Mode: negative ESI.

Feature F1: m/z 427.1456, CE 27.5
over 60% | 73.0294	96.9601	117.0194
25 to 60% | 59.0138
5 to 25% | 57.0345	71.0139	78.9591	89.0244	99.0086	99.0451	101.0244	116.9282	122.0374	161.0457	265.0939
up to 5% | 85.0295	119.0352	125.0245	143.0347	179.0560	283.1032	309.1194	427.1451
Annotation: Best ion formula, uncertain: C16H27O13-.
Peak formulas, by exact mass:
  m/z 57.0345 C3H5O-
  m/z 59.0138 C2H3O2-
  m/z 71.0139 C3H3O2-
  m/z 73.0294 C3H5O2-
  m/z 85.0295 C4H5O2-
  m/z 89.0244 C3H5O3-
  m/z 99.0086 C4H3O3-
  m/z 99.0451 C5H7O2-
  m/z 101.0244 C4H5O3-
  m/z 117.0194 C4H5O4-
  m/z 161.0457 C6H9O5-
  m/z 265.0939 C10H17O8-
  m/z 309.1194 C12H21O9-
  m/z 427.1451 precursor
Structure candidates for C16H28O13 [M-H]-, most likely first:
  CC(COCC1OC(OC2C(CO)OC(O)C(O)C2O)C(O)C(O)C1O)C(=O)O: 0.05
  CC1C(O)CC(OCC2OC(O)C(O)C(O)C2O)(C(=O)O)OC1C(O)C(O)CO: 0.03
  CC1OC(OC2OCC(O)C(OC3OCC(O)C(O)C3O)C2O)C(O)C(O)C1O: 0.03
  something else: 0.89

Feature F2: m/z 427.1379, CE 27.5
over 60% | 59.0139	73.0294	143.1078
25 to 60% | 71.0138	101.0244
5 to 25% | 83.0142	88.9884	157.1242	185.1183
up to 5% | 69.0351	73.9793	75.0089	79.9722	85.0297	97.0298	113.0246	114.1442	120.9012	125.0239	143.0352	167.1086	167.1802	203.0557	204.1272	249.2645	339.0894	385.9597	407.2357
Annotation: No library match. Formula: undetermined. Small ions: 143.1078 C8H15O2-, 101.0244 C4H5O3-, 83.0142 C4H3O2-, 73.0294 C3H5O2-, 71.0138 C3H3O2-, 59.0139 C2H3O2-.

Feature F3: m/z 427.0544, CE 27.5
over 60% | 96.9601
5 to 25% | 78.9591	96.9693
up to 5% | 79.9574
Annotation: Likely formula C14H20O13S ([M-H]-, ion C14H19O13S-).
Peak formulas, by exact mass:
  m/z 96.9601 HO4S-

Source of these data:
Species named by the depositors: Alsophila spinulosa
Instrument: Q Exactive
Project: Reference metabolome of Alsophila spinulosa, several tissues, redundant spectra removed
